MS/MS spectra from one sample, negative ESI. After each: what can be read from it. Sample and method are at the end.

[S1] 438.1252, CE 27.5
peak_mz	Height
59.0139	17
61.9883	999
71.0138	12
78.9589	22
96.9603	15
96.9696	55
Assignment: Tentative formulas, best first: C20H26NO6P2- (93% of fragment height).

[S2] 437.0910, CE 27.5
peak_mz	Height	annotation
79.9574	62
96.9601	999	HO4S-
297.0764	14
312.1009	12
437.0910	318	C20H21O9S- precursor
Assignment: Ion C20H21O9S-, likely [M-H]- of C20H22O9S; structure open. (p = 0.83).
Chance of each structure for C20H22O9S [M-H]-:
  COc1cc(C2Oc3c(OC)cc(C=CCO)cc3C2COS(=O)(=O)O)ccc1O (in silico): 0.11
  COc1cc2ccc1Oc1cc(ccc1O)C(O)CC(=O)CCCC2OS(=O)(=O)O: 0.03
  COc1cc(C2Oc3c(OC)cc(C4(O)CC4)cc3C2COS(=O)(=O)O)ccc1O (in silico): 0.03
  other: 0.83

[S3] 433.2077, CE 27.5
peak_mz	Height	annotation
59.0138	999	C2H3O2-
71.0138	308	C3H3O2-
89.0243	161	C3H5O3-
101.0245	212	C4H5O3-
113.0245	160	C5H5O3-
122.0612	221
131.0462	129
135.0449	175	C8H7O2-
161.0456	134	C6H9O5-
285.1255	207
Assignment: Ion C20H33O10-, likely [M+HCOO]- of C19H32O8; structure open. (p = 0.81).

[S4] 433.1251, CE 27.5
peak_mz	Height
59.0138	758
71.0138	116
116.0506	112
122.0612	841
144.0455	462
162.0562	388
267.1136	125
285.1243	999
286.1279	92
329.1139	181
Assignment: Low-mass fragments fit 144.0455 C9H6NO-, 122.0612 C7H8NO-, 116.0506 C8H6N-, 71.0138 C3H3O2-, 59.0138 C2H3O2-.

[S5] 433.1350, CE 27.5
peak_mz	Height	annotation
59.0138	22
71.0138	26
89.0245	31
93.0346	68	C6H5O-
121.0296	79	C7H5O2-
125.0245	19
139.0401	999	C7H7O3-
140.0435	46
293.0880	37
433.1377	33	C18H25O12- precursor
Assignment: [M-H]- of C18H26O12; a weak lead is OCc1ccc(OC2OC(COC3OCC(O)(CO)C3O)C(O)C(O)C2O)c(O)c1 or something close to it. (p = 0.51).
Chance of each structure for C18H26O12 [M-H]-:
  OCc1ccc(OC2OC(COC3OCC(O)(CO)C3O)C(O)C(O)C2O)c(O)c1: 0.35
  other: 0.65

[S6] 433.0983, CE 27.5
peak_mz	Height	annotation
59.0138	105	C2H3O2-
71.0137	44	C3H3O2-
89.0244	42	C3H5O3-
123.0090	66
124.0167	271	C6H4O3-•
125.0245	225	C6H5O3-
149.9957	440
168.0063	982	C7H4O5-•
169.0117	63
433.0979	999	C17H21O13- precursor
Assignment: Tentative composition C17H21O13-. (p = 0.67).

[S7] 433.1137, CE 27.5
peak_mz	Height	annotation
59.0138	660	C2H3O2-
72.9930	121	C2HO3-
87.0087	382	C3H3O3-
103.0038	75	C3H3O4-
149.0092	998	C4H5O6-
182.0730	55
197.0971	458	C14H13O-
211.1126	59	C15H15O-
301.1080	999	C17H17O5-
302.1116	101
Assignment: Ion C21H21O10-, likely [M-H]- of C21H22O10; structure open. (p = 0.76).

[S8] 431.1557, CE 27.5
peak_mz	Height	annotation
57.0345	354	C3H5O-
59.0138	262	C2H3O2-
61.9883	97
71.0138	93	C3H3O2-
99.0452	290	C5H7O2-
101.0245	134	C4H5O3-
125.0245	103	C6H5O3-
137.0245	999	C7H5O3-
150.0323	106	C8H6O3-•
165.0556	238	C9H9O3-
Assignment: Ion C19H27O11-, likely [M-H]- of C19H28O11; structure open. (p = 0.76).

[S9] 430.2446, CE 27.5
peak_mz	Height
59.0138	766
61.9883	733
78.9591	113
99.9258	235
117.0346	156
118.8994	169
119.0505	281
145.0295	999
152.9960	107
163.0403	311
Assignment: Low-mass fragments fit 117.0346 C8H5O-, 59.0138 C2H3O2-.

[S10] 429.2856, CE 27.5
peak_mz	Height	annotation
59.0138	999	C2H3O2-
91.0402	10
295.2275	106
Assignment: Tentative composition C23H41O7-. (p = 0.67).

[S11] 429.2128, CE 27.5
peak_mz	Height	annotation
59.0138	999	C2H3O2-
60.0172	15
71.0138	17
73.0295	15
101.0246	15
Assignment: Tentative composition C21H33O9-. (p = 0.84).

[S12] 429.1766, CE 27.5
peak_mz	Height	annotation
59.0138	413	C2H3O2-
61.9882	137
68.9982	258	C3HO2-
73.0294	212	C3H5O2-
99.0088	999	C4H3O3-
101.0245	191	C4H5O3-
112.9884	87	C4HO4-
141.0192	160	C6H5O4-
167.1076	619	C10H15O2-
311.2228	107
Assignment: Tentative composition C20H29O10-. (p = 0.86).

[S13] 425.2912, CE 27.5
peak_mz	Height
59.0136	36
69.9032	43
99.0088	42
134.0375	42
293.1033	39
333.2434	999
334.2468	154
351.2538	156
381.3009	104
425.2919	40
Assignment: Tentative composition C24H41O6-.

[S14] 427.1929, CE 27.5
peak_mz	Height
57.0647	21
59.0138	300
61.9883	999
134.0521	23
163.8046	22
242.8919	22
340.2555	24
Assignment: Tentative formulas, best first: C16H31N2O11- (67% of fragment height). Low-mass fragments fit 59.0138 C2H3O2-.

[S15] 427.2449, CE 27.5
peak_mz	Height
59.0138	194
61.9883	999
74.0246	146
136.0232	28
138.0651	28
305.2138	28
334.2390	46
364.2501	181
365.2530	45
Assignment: Tentative formulas, best first: C21H35N2O7- (88% of fragment height). Assuming C21H35N2O7-: fragments: 334.2390 C20H32NO3-, 74.0246 C2H4NO2-, 59.0138 C2H3O2-.

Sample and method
Organism listed for the study: Pterocarpus macrocarpus
MS platform: Q Exactive
Data set: Reference metabolome of Pterocarpus macrocarpus, several tissues, redundant spectra removed
